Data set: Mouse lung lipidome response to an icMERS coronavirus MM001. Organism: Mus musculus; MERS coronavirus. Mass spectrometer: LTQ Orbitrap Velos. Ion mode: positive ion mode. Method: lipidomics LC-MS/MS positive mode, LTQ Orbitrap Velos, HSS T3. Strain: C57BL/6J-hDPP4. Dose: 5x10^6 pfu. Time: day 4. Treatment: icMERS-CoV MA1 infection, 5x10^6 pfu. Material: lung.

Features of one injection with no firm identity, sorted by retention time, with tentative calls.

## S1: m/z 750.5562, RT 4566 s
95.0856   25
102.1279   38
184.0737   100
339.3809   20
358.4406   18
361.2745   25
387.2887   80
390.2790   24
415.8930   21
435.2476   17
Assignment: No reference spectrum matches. Tentative formulas, best first: C40H82NO7P2+, score 0.22. By mass alone: 102.1279 C6H16N+, 95.0856 C7H11+.

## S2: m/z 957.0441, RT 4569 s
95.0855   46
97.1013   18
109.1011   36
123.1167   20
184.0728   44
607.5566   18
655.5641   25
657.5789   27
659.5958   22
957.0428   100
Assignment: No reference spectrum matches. Formula: undetermined. By mass alone: 123.1167 C9H15+, 109.1011 C8H13+, 97.1013 C7H13+, 95.0855 C7H11+.

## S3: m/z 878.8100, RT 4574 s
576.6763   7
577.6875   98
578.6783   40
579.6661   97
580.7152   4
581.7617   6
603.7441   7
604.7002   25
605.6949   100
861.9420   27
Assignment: Ion formula C55H108NO6+; adduct and structure open. This scan alone may not settle the call.

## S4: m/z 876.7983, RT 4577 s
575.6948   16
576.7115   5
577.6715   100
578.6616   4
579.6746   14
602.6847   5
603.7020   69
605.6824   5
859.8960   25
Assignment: Best ion formula, uncertain: C55H106NO6+.

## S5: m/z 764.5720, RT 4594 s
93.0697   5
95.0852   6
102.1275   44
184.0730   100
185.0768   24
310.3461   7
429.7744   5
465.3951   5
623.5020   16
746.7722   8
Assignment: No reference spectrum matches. Formula: undetermined. By mass alone: 102.1275 C6H16N+, 95.0852 C7H11+.

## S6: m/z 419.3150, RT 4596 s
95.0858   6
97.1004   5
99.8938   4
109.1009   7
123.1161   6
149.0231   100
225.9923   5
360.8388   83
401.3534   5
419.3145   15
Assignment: Ion C26H43O4+, likely [M+H]+ of C26H42O4; structure open. This scan alone may not settle the call.
Ranked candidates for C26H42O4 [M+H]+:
Diisononyl phthalate, CC(C)CCCCCCOC(=O)c1ccccc1C(=O)OCCCCCCC(C)C 0.30
Octyl decyl phthalate, CCCCCCCCCCOC(=O)c1ccccc1C(=O)OCCCCCCCC 0.03
something else 0.67
Peak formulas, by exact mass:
419.3145 precursor
149.0231 C8H5O3+
123.1161 C9H15+
109.1009 C8H13+
97.1004 C7H13+
95.0858 C7H11+

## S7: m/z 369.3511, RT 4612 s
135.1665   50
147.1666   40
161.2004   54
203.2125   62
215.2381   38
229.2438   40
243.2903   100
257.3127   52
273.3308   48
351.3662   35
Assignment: Ion formula C27H45+; adduct and structure open. This scan alone may not settle the call. Some main peaks are unassigned, so the spectrum may be mixed.

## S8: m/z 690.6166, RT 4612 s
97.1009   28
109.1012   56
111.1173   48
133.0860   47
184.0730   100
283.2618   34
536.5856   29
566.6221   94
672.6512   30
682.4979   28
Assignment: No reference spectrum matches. Formula: undetermined. By mass alone: 111.1173 C8H15+, 109.1012 C8H13+, 97.1009 C7H13+.

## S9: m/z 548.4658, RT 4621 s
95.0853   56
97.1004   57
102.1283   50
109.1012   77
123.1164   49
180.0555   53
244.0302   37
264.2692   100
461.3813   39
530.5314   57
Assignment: Best ion formula, uncertain: C34H62NO4+.

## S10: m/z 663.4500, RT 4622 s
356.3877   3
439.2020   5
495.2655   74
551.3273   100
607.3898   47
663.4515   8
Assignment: Likely Tris(2,4-di-tert-butylphenyl)phosphate, CC(C)(C)c1ccc(OP(=O)(Oc2ccc(C(C)(C)C)cc2C(C)(C)C)Oc2ccc(C(C)(C)C)cc2C(C)(C)C)c(C(C)(C)C)c1 (C42H63O4P, [M+H]+).
Ranked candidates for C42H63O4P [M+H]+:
Tris(2,4-di-tert-butylphenyl)phosphate, CC(C)(C)c1ccc(OP(=O)(Oc2ccc(C(C)(C)C)cc2C(C)(C)C)Oc2ccc(C(C)(C)C)cc2C(C)(C)C)c(C(C)(C)C)c1 0.80
tris(3,5-ditert-butylphenyl) phosphate, CC(C)(C)c1cc(OP(=O)(Oc2cc(C(C)(C)C)cc(C(C)(C)C)c2)Oc2cc(C(C)(C)C)cc(C(C)(C)C)c2)cc(C(C)(C)C)c1 0.04
something else 0.16
Peak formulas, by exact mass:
663.4515 precursor
607.3898 C38H56O4P+ loss of C4H8
551.3273 C34H48O4P+ loss of C8H16
495.2655 C30H40O4P+ loss of C12H24
439.2020 C26H32O4P+

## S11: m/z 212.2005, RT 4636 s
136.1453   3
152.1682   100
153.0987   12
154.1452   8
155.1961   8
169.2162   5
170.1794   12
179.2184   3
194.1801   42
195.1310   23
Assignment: Best ion formula, uncertain: C13H26NO+. Some main peaks are unassigned, so the spectrum may be mixed.

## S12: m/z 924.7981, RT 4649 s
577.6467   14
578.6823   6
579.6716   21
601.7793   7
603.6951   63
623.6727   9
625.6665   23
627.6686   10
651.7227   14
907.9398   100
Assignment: Ion formula C57H107NNaO6+; adduct and structure open. Another ion of the same compound would help confirm this.

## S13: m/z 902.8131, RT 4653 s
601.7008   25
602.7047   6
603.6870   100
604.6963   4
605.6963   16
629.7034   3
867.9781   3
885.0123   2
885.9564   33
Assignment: Ion formula C57H108NO6+; adduct and structure open.

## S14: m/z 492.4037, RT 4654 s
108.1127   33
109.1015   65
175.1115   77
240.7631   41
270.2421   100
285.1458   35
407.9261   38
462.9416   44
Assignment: Best ion formula, uncertain: C30H54NO4+.
Peak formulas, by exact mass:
270.2421 C16H32NO2+
175.1115 C12H15O+
109.1015 C8H13+

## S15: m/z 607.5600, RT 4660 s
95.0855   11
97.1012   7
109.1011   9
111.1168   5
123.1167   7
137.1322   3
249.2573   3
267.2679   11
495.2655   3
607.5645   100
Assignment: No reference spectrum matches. Tentative formulas, best first: C39H75O4+, score 0.30. By mass alone: 137.1322 C10H17+, 123.1167 C9H15+, 111.1168 C8H15+, 109.1011 C8H13+, 97.1012 C7H13+, 95.0855 C7H11+.

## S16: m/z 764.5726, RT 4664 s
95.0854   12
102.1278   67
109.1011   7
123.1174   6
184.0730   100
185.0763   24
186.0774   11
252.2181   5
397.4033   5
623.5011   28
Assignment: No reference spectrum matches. Formula: undetermined. By mass alone: 123.1174 C9H15+, 109.1011 C8H13+, 102.1278 C6H16N+, 95.0854 C7H11+.

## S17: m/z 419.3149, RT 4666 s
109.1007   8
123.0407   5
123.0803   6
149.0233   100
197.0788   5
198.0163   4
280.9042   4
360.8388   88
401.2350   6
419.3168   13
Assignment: Ion C26H43O4+, likely [M+H]+ of C26H42O4; structure open.
Ranked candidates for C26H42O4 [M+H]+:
Diisononyl phthalate, CC(C)CCCCCCOC(=O)c1ccccc1C(=O)OCCCCCCC(C)C 0.30
Octyl decyl phthalate, CCCCCCCCCCOC(=O)c1ccccc1C(=O)OCCCCCCCC 0.04
something else 0.66
Peak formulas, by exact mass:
419.3168 precursor
149.0233 C8H5O3+
123.0803 C8H11O+
109.1007 C8H13+

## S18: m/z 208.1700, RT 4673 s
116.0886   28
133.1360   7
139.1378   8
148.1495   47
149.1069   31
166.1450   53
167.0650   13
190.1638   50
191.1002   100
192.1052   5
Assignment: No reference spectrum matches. Formula: undetermined. Neutral losses: C2H4O2 to 148.1495.

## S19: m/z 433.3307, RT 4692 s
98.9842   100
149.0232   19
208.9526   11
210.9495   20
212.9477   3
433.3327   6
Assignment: Best ion formula, uncertain: C27H45O4+. This scan alone may not settle the call. Some main peaks are unassigned, so the spectrum may be mixed.

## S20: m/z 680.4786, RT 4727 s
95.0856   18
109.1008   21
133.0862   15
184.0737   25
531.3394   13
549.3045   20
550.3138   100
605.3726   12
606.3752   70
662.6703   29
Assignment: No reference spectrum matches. Formula: undetermined. By mass alone: 109.1008 C8H13+, 95.0856 C7H11+.

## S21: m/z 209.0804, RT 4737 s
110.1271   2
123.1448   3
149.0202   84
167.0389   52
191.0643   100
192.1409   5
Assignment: Ion C11H13O4+, likely [M+H]+ of C11H12O4; structure open. Some main peaks are unassigned, so the spectrum may be mixed.

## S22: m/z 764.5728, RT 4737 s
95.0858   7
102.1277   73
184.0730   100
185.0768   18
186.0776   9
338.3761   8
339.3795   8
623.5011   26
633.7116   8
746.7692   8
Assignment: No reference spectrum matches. Formula: undetermined. By mass alone: 102.1277 C6H16N+, 95.0858 C7H11+.

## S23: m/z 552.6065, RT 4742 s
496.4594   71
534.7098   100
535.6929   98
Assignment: Reads as inorganic or metal-containing ion.

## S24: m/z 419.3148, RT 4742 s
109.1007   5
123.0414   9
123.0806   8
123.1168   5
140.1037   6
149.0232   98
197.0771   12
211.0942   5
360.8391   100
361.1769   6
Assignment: Ion C26H43O4+, likely [M+H]+ of C26H42O4; structure open.

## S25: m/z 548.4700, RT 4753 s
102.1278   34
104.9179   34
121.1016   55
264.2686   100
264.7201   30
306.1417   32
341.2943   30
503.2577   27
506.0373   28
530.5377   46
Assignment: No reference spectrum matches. Formula: undetermined. By mass alone: 121.1016 C9H13+, 102.1278 C6H16N+.

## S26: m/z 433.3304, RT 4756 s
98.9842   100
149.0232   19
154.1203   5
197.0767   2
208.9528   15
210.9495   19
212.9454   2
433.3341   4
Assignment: Best ion formula, uncertain: C27H45O4+. This scan alone may not settle the call. Some main peaks are unassigned, so the spectrum may be mixed.

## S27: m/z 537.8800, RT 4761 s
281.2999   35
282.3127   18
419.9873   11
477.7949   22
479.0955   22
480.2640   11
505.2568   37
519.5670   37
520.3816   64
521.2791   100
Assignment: Reads as inorganic or metal-containing ion. This scan alone may not settle the call.

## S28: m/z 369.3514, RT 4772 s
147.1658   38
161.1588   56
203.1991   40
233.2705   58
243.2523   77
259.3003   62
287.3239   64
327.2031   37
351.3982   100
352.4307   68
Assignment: Ion formula C27H45+; adduct and structure open. This scan alone may not settle the call. Some main peaks are unassigned, so the spectrum may be mixed.

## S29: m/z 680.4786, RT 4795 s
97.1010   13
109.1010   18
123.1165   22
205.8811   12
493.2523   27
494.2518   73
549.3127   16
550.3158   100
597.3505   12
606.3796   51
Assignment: Best ion formula, uncertain: C42H67NO4P+. Another ion of the same compound would help confirm this.

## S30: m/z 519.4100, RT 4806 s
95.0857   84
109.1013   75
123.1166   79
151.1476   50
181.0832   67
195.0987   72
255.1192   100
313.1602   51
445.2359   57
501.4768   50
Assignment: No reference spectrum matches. Formula: undetermined. By mass alone: 151.1476 C11H19+, 123.1166 C9H15+, 109.1013 C8H13+, 95.0857 C7H11+.
